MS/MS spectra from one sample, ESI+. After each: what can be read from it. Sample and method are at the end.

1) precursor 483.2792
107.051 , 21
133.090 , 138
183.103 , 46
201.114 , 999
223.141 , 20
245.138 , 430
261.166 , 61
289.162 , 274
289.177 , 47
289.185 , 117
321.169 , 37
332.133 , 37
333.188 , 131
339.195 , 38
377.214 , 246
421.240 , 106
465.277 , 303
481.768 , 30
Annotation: Ion formula probably C22H43O11+. Another ion of the same compound would help confirm this. Confidence 0.81. Observed at 14.9 min.
Peak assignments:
  421.240 C20H37O9+ (loss of C2H6O2)
  377.214 C18H33O8+ (loss of C4H10O3)
  333.188 C16H29O7+ (loss of C6H14O4)
  261.166 C20H21+
  245.138 C12H21O5+
  201.114 C10H17O4+
  183.103 C10H15O3+

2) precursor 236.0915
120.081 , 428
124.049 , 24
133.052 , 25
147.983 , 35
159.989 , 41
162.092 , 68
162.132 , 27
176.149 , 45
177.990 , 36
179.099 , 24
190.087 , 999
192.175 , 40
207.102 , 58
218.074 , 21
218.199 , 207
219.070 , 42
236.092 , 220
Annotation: Precursor loses CH2O2 to 190.087. Tentative formulas, best first: C12H14NO4+ (43% of fragment height). If right, neutral C12H13NO4, [M+H]+. Under C12H14NO4+: peaks explained: 190.087 C11H12NO2+, 162.092 C10H12NO+, 120.081 C8H10N+. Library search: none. Observed at 14.7 min.

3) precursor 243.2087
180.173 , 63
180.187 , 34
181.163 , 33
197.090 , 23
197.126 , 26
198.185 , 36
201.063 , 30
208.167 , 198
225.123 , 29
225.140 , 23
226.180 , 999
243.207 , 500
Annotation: Tentative formulas, best first: C13H27N2O2+ (42% of fragment height). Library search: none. Observed at 14.9 min.

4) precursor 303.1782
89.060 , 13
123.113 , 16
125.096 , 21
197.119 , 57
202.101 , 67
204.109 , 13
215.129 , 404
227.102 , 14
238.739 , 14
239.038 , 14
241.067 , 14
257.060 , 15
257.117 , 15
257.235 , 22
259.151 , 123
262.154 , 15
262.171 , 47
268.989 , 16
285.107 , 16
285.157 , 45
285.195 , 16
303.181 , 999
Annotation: [M+H]+ of C15H26O6; best candidate, uncertain: Tributyrin (C4:0), CCCC(=O)OCC(COC(=O)CCC)OC(=O)CCC. Confidence 0.61. Observed at 14.8 min.
Peak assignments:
  303.181 C15H27O6+ precursor
  215.129 C11H19O4+ (loss of C4H8O2)
  197.119 C11H17O3+ (loss of C4H10O3)
  125.096 C8H13O+ (loss of C7H14O5)
Ranked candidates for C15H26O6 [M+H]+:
  Tributyrin (C4:0), CCCC(=O)OCC(COC(=O)CCC)OC(=O)CCC: 61%
  not listed: 39%

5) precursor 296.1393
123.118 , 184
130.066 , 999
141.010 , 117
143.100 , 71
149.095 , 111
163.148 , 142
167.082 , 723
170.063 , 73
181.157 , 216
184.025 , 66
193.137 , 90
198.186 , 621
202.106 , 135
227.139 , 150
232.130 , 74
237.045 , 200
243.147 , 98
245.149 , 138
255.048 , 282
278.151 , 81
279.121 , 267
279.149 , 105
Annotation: Small ions: 130.066 C9H8N+, 123.118 C9H15+. Often a marker: 130.066 (indole methylene); isomers are possible. No formula scored well. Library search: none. Observed at 14.8 min.

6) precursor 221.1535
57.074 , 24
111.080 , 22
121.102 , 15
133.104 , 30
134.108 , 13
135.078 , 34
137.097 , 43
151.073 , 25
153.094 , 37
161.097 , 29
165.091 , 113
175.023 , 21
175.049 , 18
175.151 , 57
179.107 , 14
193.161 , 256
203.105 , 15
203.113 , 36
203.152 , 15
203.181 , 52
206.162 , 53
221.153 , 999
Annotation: C14H21O2+; most likely C14H20O2 as [M+H]+. No structure assigned. A better scan would help confirm this. Confidence 0.81. Observed at 15.1 min.
Peak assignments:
  221.153 C14H21O2+ precursor
  193.161 C13H21O+ (loss of CO)
  179.107 C11H15O2+ (loss of C3H6)
  165.091 C10H13O2+ (loss of C4H8)
  161.097 C11H13O+ (loss of C3H8O)
  137.097 C9H13O+ (loss of C5H8O)
  121.102 C9H13+ (loss of C5H8O2)
  111.080 C7H11O+ (loss of C7H10O)
Ranked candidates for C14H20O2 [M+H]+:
  2,6-Di-tert-butyl-1,4-benzoquinone, CC(C)(C)C1=CC(=O)C=C(C(C)(C)C)C1=O: 24%
  3,5-Di-tert-butyl-o-benzoquinone, CC(C)(C)C1=CC(=O)C(=O)C(C(C)(C)C)=C1: 8%
  CC(C)(C)C1=CC(=O)C(C(C)(C)C)=CC1=O: 5%
  not listed: 63%

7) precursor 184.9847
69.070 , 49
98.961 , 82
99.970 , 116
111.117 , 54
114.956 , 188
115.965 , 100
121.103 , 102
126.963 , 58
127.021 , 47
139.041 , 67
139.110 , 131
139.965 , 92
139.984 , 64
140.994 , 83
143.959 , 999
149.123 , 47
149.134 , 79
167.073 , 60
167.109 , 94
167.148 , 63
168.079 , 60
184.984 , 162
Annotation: Reads as inorganic or metal-containing ion. Confidence 0.80. Observed at 14.7 min.

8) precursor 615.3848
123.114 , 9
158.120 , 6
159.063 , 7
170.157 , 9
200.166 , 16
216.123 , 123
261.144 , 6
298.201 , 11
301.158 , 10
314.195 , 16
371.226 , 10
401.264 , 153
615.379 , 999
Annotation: Tentative formulas, best first: C31H55N2O10+ (80% of fragment height). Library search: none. Observed at 14.8 min.

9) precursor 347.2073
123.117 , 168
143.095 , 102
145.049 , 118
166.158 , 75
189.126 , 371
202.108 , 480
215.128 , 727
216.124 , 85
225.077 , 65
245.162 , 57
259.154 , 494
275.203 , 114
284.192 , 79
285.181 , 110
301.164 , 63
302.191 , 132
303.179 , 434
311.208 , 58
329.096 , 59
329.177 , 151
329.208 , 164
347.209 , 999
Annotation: Ion formula probably C17H31O7+. Another ion of the same compound would help confirm this. Confidence 0.86. Observed at 15.1 min.
Peak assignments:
  347.209 C17H31O7+ precursor
  303.179 C15H27O6+ (loss of C2H4O)
  301.164 C15H25O6+ (loss of C2H6O)
  259.154 C13H23O5+ (loss of C4H8O2)
  215.128 C11H19O4+ (loss of C6H12O3)
  189.126 C13H17O+ (loss of C4H14O6)
  145.049 C6H9O4+
  123.117 C9H15+

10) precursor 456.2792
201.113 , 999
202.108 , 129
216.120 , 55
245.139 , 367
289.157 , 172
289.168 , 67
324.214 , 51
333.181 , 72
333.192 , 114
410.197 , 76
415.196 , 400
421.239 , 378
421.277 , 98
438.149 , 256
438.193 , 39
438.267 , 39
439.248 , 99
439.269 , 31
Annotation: C20H42NO10+; most likely C20H38O10 as [M+NH4]+. No structure assigned. A better scan would help confirm this. Confidence 0.92. Observed at 14.7 min.
Peak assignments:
  245.139 C12H21O5+
  202.108 C9H16NO4+
  201.113 C10H17O4+
Ranked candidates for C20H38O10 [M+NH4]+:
  O=C(O)CCCCCCC(=O)OCCOCCOCCOCCOCCOCCO (in silico): 16%
  not listed: 84%

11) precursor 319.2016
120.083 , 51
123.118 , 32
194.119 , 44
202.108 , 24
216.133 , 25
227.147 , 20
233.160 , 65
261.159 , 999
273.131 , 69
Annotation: Tentative formulas, best first: C18H27N2O3+ (53% of fragment height). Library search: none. Observed at 14.8 min.

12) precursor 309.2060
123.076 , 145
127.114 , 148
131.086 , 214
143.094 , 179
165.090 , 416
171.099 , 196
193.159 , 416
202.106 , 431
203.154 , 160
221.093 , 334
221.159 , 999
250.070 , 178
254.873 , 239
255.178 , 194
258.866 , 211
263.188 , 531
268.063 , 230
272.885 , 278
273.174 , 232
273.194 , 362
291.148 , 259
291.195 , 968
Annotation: Precursor loses H2O to 291.195. Small ions: 131.086 C10H11+. No formula scored well. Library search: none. Observed at 15.0 min.

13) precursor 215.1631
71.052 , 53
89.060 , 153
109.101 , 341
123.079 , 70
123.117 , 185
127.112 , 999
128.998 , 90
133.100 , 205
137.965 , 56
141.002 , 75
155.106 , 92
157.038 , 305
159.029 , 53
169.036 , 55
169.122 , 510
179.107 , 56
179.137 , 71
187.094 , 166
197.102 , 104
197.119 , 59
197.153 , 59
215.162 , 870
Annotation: C12H23O3+; most likely C12H22O3 as [M+H]+. No structure assigned. Confidence 0.82. Observed at 15.1 min.
Peak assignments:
  197.153 C12H21O2+ (loss of H2O)
  169.122 C10H17O2+ (loss of C2H6O)
  155.106 C9H15O2+ (loss of C3H8O)
  133.100 C10H13+ (loss of C2H10O3)
  127.112 C8H15O+ (loss of C4H8O2)
  123.117 C9H15+ (loss of C3H8O3)
  109.101 C8H13+ (loss of C4H10O3)
Ranked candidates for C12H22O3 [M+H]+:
  ethyl 3-oxodecanoate, CCCCCCCC(=O)CC(=O)OCC: 20%
  (3-methyloxiran-2-yl)methyl octanoate, CCCCCCCC(=O)OCC1OC1C: 5%
  1-(4,5-dimethyloxolan-2-yl)ethyl 2-methylpropanoate, CC(C)C(=O)OC(C)C1CC(C)C(C)O1: 4%
  not listed: 71%

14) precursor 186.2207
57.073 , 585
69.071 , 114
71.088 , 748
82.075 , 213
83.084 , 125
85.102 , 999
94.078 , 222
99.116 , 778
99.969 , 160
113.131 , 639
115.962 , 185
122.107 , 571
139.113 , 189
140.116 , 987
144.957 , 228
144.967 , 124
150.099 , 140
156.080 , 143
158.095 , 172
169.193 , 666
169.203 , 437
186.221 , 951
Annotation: The ion is C12H28N+. Observed at 14.7 min.

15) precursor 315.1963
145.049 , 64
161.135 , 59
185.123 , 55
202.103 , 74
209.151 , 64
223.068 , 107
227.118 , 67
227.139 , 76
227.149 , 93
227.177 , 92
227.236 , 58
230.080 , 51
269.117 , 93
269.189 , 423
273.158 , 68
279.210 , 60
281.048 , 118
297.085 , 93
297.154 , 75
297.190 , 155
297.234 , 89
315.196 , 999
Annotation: Ion formula probably C20H27O3+. Observed at 15.0 min.

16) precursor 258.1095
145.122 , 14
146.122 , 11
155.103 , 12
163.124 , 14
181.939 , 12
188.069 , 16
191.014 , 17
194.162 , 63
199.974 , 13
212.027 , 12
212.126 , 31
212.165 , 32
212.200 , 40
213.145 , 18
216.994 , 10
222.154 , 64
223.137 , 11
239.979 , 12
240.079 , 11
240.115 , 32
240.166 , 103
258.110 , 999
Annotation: The ion is C13H17NNaO3+. Another ion of the same compound would help confirm this. Observed at 15.0 min.

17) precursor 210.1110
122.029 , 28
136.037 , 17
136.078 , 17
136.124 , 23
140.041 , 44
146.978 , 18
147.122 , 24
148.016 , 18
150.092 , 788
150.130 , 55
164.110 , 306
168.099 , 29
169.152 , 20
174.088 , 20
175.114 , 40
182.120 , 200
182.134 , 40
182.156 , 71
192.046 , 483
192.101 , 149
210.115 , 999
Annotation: Ion formula probably C11H16NO3+. Confidence 0.56. Observed at 15.0 min.
Peak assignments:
  210.115 C11H16NO3+ precursor
  192.101 C11H14NO2+ (loss of H2O)
  182.120 C10H16NO2+ (loss of CO)
  150.092 C9H12NO+ (loss of C2H4O2)

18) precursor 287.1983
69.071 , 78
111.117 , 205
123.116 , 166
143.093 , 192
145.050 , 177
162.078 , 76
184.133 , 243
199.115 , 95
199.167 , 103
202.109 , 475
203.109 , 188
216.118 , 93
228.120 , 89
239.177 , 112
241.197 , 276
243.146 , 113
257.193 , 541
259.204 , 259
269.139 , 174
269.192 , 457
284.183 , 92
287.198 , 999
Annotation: Ion formula probably C19H27O2+. A better scan would help confirm this. Observed at 15.1 min.

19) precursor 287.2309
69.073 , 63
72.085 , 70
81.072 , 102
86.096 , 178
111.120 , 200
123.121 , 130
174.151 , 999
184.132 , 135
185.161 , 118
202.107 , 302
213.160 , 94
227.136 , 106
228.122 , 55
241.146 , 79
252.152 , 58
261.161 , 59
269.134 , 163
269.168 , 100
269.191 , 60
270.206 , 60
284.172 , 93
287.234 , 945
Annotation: C15H31N2O3+; most likely C15H30N2O3 as [M+H]+. No structure assigned. A better scan would help confirm this. Confidence 0.73. Observed at 14.9 min.
Peak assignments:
  287.234 C15H31N2O3+ precursor
  270.206 C15H28NO3+ (loss of NH3)
  213.160 C11H21N2O2+ (loss of C4H10O)
  184.132 C10H18NO2+ (loss of C5H13NO)
  174.151 C9H20NO2+ (loss of C6H11NO)
  86.096 C5H12N+

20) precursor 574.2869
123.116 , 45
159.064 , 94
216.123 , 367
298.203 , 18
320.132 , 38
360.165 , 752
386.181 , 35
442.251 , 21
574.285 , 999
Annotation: Ion formula probably C27H44NO12+. A better scan would help confirm this. Confidence 0.75. Observed at 15.0 min.
Peak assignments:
  574.285 C27H44NO12+ precursor
  386.181 C18H28NO8+ (loss of C9H16O4)
  360.165 C16H26NO8+
  320.132 C13H22NO8+
  216.123 C10H18NO4+
  123.116 C9H15+

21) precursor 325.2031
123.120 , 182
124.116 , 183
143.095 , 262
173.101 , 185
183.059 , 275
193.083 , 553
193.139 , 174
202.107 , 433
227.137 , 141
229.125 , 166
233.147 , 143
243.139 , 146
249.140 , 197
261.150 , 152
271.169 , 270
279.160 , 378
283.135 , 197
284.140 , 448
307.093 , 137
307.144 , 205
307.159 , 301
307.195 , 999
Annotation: Precursor loses H2O to 307.195. No formula scored well. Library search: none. Observed at 14.9 min.

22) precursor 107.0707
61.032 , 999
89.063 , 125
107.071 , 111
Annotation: C4H11O3+; most likely C4H10O3 as [M+H]+. No structure assigned. Some main peaks are unassigned, so the spectrum may be mixed. Observed at 15.1 min.

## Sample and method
Instrument: TripleTOF 5600
Run type: pooled QC
Method: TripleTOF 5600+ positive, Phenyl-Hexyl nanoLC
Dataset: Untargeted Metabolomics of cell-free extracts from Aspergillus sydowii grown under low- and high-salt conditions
